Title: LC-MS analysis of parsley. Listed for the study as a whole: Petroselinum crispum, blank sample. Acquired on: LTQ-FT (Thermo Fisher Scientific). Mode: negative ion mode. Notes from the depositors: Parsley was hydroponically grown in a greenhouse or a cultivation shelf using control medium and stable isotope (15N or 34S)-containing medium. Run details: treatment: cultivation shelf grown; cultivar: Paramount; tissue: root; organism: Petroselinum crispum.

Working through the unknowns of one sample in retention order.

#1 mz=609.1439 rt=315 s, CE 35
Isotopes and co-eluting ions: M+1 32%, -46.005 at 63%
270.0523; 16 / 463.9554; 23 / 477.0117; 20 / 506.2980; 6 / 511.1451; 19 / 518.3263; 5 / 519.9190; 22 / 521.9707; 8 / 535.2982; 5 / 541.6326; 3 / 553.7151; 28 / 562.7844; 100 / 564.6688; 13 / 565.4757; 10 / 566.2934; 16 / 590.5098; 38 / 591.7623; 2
Ion formula probably C27H29O16-. A better scan would help confirm this. Much of the strong signal is not assigned to this ion.

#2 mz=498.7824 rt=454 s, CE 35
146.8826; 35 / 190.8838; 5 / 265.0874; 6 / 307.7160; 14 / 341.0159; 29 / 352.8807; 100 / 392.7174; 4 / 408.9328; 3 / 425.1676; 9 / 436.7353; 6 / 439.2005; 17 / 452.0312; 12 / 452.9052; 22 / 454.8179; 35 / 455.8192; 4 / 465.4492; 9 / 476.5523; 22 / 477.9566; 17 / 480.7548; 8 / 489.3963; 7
Reads as inorganic or metal-containing ion.

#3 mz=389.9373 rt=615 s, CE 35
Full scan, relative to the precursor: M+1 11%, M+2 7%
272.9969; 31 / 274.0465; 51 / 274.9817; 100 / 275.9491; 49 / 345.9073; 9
Reads as inorganic or metal-containing ion.
